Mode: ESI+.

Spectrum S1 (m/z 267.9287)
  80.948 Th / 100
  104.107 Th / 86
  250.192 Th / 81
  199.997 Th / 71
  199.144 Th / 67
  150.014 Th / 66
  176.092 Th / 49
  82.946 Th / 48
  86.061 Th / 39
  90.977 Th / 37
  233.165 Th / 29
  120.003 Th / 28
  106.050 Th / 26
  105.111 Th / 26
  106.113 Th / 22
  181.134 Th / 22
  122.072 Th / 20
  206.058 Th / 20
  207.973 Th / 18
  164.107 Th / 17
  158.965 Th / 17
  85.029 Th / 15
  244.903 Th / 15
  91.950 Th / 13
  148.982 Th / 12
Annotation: No annotation. Retention time: 0.6 min.

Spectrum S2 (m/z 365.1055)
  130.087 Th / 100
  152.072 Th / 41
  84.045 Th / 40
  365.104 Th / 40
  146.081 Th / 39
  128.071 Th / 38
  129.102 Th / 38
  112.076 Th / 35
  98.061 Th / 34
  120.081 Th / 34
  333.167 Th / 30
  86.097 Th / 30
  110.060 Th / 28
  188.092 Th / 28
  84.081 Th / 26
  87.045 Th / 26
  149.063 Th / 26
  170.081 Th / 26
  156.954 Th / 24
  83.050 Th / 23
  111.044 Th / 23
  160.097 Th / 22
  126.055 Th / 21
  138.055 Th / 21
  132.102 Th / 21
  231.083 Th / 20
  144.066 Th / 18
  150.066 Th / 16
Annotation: Small ions: 160.097 C7H14NO3+, 146.081 C6H12NO3+, 144.066 C6H10NO3+, 138.055 C7H8NO2+, 132.102 C6H14NO2+, 130.087 C6H12NO2+, 129.102 C6H13N2O+, 128.071 C6H10NO2+, 126.055 C6H8NO2+, 120.081 C8H10N+, 112.076 C6H10NO+, 111.044 C6H7O2+, 110.060 C6H8NO+, 98.061 C5H8NO+, 87.045 C4H7O2+, 86.097 C5H12N+, 84.081 C5H10N+, 84.045 C4H6NO+, 83.050 C5H7O+. Often a marker: 120.081 (phenylalanine immonium), 86.097 (leucine or isoleucine immonium), 84.081 (lysine or pipecolate immonium); isomers are possible. Retention time: 0.6 min.

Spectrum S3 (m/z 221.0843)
  87.045 Th / 100 [C4H7O2+]
  221.084 Th / 40 [C9H17O4S+ (precursor)]
  159.065 Th / 19 [C7H11O4+ (C2H6S lost)]
  175.087 Th / 12
  203.118 Th / 12
  127.039 Th / 11 [C6H7O3+ (C3H10OS lost)]
  99.045 Th / 5 [C5H7O2+]
  177.102 Th / 5
  98.097 Th / 5
  158.060 Th / 5
  119.034 Th / 4 [C4H7O4+]
  163.086 Th / 3
  203.083 Th / 3
  130.066 Th / 3
  164.095 Th / 3
  75.027 Th / 3
  101.024 Th / 2
  104.107 Th / 2
  171.085 Th / 2
  129.074 Th / 2
  95.013 Th / 2
  176.107 Th / 2
  193.097 Th / 2
  204.101 Th / 2
  111.045 Th / 2
  85.029 Th / 2
  128.071 Th / 2
  132.045 Th / 1
Annotation: Tentative composition C9H17O4S+. Estimated probability 0.77. Retention time: 0.6 min.

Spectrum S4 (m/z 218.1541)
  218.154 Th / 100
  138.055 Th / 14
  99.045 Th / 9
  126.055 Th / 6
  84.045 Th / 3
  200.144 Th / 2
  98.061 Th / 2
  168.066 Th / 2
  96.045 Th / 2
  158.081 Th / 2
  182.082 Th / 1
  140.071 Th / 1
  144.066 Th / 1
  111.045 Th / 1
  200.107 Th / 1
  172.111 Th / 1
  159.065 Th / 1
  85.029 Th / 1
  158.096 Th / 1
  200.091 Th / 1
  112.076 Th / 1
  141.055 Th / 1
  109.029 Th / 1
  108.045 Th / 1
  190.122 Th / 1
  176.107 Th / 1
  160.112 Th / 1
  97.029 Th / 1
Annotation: Composition C14H20NO+; not identified further. This ion alone may not settle the call. Retention time: 0.7 min.

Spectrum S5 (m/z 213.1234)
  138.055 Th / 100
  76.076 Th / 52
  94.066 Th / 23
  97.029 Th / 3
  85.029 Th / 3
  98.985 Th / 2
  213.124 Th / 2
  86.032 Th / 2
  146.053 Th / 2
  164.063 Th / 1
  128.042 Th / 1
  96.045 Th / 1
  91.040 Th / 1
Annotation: Small ions: 138.055 C7H8NO2+, 94.066 C6H8N+, 76.076 C3H10NO+. Retention time: 0.7 min.

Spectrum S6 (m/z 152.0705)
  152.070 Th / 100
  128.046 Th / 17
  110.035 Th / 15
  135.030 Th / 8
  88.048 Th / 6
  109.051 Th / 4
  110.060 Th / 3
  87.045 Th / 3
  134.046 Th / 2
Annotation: C8H10NO2+; most likely C8H9NO2 as [M+H]+. No structure assigned. Retention time: 0.7 min.

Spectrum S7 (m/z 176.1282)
  84.045 Th / 100 [C4H6NO+ (C4H12O2 lost)]
  176.128 Th / 88 [C8H18NO3+ (precursor)]
  116.071 Th / 62 [C5H10NO2+ (C3H8O lost)]
  117.055 Th / 55 [C5H9O3+ (C3H9N lost)]
  144.066 Th / 40
  102.055 Th / 15 [C4H8NO2+ (C4H10O lost)]
  85.029 Th / 10 [C4H5O2+ (C4H13NO lost)]
  158.081 Th / 9
  159.065 Th / 8
  98.061 Th / 7 [C5H8NO+ (C3H10O2 lost)]
  130.087 Th / 4 [C6H12NO2+ (C2H6O lost)]
  75.045 Th / 4
  144.102 Th / 3
  99.044 Th / 3
  127.039 Th / 2
  87.045 Th / 2
  102.092 Th / 2
  95.013 Th / 2
  112.076 Th / 1
  152.938 Th / 1
  125.002 Th / 1
Annotation: C8H18NO3+; most likely C8H17NO3 as [M+H]+. No structure assigned. Estimated probability 0.86. Retention time: 0.7 min.

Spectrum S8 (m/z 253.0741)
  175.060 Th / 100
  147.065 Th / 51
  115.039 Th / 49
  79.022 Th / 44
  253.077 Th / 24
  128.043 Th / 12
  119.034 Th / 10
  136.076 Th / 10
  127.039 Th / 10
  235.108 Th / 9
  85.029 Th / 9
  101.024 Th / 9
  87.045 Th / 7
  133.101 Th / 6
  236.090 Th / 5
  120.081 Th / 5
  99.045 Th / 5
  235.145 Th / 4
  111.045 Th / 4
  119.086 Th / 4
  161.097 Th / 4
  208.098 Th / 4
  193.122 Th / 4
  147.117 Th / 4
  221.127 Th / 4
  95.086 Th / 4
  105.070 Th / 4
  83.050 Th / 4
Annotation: Candidate ion formulas, none certain: C9H17O6S+ (score 0.61, explains 62%). Top candidate: [M+H]+ of C9H16O6S. If C9H17O6S+: fragments: 175.060 C7H11O5+, 147.065 C6H11O4+, 127.039 C6H7O3+, 119.086 C9H11+, 119.034 C4H7O4+, 115.039 C5H7O3+, 111.045 C6H7O2+, 101.024 C4H5O3+, 99.045 C5H7O2+, 87.045 C4H7O2+, 85.029 C4H5O2+, 79.022 C2H7OS+. Retention time: 1.0 min.

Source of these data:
Source given for the study: environmental samples
Acquired on: Q Exactive
Extract: solid-phase extraction, PPL cartridge
Material: seawater dissolved organic matter
Setting: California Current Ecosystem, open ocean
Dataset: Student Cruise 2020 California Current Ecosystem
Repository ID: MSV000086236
